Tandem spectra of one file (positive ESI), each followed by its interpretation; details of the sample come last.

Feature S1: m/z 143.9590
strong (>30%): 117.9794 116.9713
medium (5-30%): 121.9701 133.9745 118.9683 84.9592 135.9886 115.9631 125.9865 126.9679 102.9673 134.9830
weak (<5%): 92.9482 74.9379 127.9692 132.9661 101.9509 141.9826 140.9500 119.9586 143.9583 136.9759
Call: Likely inorganic or metal-containing ion. Observed at 616 s.

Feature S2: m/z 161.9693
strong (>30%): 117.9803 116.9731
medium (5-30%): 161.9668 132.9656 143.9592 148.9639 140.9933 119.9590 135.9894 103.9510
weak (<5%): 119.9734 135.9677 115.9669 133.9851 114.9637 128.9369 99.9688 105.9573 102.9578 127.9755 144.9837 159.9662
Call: Likely inorganic or metal-containing ion. Observed at 615 s.

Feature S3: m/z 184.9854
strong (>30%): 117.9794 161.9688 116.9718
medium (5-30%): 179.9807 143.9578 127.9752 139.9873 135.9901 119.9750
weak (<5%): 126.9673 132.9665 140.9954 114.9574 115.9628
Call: Likely inorganic or metal-containing ion. Observed at 615 s.

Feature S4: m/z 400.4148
strong (>30%): 400.4140 [C25H54NO2+ (precursor)] 382.4058 [C25H52NO+ (H2O lost)]
medium (5-30%): 383.4084 151.1485 [C11H19+] 83.0853 [C6H11+] 352.3984 101.0966 [C6H13O+] 285.1628 171.1159 219.2128 165.0714 180.0948 85.1004 [C6H13+] 149.1342 364.4072 111.1177 [C8H15+] 95.0858 [C7H11+] 157.0955 325.2892
weak (<5%): 109.1021 [C8H13+] 338.3421 [C22H44NO+ (C3H10O lost)] 338.3745
Call: Ion C25H54NO2+, likely [M+H]+ of C25H53NO2; structure open. Observed at 599 s.

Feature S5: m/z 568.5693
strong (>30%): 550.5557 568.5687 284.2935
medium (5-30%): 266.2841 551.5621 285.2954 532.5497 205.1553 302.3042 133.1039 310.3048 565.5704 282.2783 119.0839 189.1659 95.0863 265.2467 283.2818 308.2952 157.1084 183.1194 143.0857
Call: Neutral losses: 2 H2O to 532.5497. Fragments with one fitting formula: 157.1084 C6H13N4O+, 143.0857 C11H11+. No confident formula. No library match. Observed at 599 s.

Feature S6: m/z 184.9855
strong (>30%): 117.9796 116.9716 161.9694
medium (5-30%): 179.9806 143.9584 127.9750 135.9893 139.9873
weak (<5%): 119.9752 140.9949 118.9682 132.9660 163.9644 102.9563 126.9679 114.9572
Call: Likely inorganic or metal-containing ion. Observed at 614 s.

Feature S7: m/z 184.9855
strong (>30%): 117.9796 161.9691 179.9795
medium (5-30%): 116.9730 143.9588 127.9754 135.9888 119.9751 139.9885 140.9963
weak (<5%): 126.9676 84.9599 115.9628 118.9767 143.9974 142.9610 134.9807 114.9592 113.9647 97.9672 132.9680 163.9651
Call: Likely inorganic or metal-containing ion. Observed at 617 s.

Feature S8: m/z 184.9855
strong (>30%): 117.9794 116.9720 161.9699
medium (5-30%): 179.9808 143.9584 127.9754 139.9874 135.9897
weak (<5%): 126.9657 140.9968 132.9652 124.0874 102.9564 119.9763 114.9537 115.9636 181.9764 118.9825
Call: Likely inorganic or metal-containing ion. Observed at 613 s.

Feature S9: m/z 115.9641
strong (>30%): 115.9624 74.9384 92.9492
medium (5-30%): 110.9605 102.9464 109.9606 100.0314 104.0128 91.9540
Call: Likely inorganic or metal-containing ion. Observed at 617 s.

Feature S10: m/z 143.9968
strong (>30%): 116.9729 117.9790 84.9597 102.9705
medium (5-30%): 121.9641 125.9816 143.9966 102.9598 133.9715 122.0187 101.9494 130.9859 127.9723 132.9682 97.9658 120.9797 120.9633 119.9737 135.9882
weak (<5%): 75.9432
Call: Likely inorganic or metal-containing ion. Observed at 618 s.

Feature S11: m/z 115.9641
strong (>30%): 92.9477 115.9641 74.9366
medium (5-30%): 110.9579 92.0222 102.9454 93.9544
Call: Likely inorganic or metal-containing ion. Observed at 612 s.

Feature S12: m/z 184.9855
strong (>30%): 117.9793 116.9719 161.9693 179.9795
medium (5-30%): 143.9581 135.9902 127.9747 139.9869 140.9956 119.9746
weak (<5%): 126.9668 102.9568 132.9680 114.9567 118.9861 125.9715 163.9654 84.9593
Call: Likely inorganic or metal-containing ion. Observed at 616 s.

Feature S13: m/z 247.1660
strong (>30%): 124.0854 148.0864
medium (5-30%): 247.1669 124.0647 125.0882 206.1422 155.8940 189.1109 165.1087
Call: Ion formula C12H19N6+; adduct and structure open. A better scan would help confirm this. Observed at 606 s.

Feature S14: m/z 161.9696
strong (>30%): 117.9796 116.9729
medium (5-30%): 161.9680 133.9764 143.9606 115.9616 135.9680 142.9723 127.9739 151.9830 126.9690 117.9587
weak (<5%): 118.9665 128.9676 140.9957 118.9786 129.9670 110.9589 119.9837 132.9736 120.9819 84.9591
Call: Likely inorganic or metal-containing ion. Observed at 614 s.

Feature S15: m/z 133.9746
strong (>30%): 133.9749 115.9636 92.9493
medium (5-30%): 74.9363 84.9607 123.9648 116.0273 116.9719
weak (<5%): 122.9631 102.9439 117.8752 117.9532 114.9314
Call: Likely inorganic or metal-containing ion. Observed at 614 s.

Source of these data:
Species: Homo sapiens
Acquired on: maXis
Run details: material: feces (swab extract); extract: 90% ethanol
Title: AMG 500 09202016
